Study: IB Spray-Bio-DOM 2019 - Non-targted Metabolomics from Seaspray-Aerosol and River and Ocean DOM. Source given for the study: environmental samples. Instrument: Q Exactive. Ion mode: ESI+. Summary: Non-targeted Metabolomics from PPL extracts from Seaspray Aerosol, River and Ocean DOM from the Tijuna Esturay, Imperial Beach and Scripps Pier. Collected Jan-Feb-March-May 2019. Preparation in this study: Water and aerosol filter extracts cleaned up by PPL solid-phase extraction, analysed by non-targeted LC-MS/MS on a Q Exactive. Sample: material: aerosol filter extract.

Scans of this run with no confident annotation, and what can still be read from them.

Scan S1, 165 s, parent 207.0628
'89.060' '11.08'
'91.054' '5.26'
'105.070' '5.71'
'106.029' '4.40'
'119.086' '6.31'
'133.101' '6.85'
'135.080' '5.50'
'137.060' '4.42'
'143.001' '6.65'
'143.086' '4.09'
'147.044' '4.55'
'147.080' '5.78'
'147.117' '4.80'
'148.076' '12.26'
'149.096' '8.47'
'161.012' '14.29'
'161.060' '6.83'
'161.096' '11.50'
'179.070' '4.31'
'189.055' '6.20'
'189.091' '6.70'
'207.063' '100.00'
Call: Composition C9H12NaO4+; not identified further. Another ion of the same compound would help confirm this.

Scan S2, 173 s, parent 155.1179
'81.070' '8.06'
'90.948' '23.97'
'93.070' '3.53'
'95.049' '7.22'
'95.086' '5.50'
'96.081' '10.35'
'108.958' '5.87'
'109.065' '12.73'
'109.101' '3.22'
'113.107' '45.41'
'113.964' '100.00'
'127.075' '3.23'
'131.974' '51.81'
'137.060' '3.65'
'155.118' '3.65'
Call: Best ion formula, uncertain: C8H15N2O+. This spectrum alone may not be enough to confirm it. Much of the strong signal is not assigned to this ion.

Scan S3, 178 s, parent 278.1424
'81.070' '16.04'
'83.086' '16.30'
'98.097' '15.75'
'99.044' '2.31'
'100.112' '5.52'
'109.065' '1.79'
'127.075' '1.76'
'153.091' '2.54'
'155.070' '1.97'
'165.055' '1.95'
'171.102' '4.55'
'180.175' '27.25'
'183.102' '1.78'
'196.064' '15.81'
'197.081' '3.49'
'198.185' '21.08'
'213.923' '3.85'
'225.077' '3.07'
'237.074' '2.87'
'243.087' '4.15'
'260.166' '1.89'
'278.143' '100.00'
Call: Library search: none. Formula candidates: C12H24NO4S+ (score 0.76, explains 73%). If right, neutral C12H23NO4S, [M+H]+. Assuming C12H24NO4S+: main product ions: 198.185 C12H24NO+, 196.064 C6H14NO4S+, 183.102 C10H15O3+, 180.175 C12H22N+, 171.102 C9H15O3+, 155.070 C8H11O3+, 153.091 C9H13O2+, 127.075 C7H11O2+, 109.065 C7H9O+, 100.112 C6H14N+, 99.044 C5H7O2+, 98.097 C6H12N+, 83.086 C6H11+, 81.070 C6H9+. Losses from the precursor: SO3 to 198.185.
